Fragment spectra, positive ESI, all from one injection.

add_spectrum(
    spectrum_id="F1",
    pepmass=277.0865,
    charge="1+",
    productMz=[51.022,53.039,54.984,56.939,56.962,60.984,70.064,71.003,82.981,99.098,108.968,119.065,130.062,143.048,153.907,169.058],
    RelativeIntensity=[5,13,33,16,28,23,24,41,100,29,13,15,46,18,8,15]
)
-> Small ions: 70.064 C4H8N+, 53.039 C4H5+. Formula: undetermined. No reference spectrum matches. It comes off at 0.4 min.

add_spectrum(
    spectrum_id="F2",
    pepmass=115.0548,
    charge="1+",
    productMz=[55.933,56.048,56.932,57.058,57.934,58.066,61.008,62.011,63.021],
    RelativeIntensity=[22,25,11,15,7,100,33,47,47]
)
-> Best ion formula, uncertain: C9H7+. Possibly formed in the source. Some main peaks are unassigned, so the spectrum may be mixed. It comes off at 0.9 min.

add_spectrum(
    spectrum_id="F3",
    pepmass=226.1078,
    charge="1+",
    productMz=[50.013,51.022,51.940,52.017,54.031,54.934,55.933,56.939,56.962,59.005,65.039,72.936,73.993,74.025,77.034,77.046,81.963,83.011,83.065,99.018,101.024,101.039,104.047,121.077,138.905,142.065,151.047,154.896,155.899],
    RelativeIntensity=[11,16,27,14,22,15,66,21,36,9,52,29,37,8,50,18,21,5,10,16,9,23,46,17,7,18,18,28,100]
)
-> Small ions: 65.039 C5H5+, 52.017 C3H2N+. Formula: undetermined. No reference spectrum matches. It comes off at 0.7 min.

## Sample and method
Species: Antarctic bacteria
MS platform: Agilent QTOF
Medium: CGA
Dataset: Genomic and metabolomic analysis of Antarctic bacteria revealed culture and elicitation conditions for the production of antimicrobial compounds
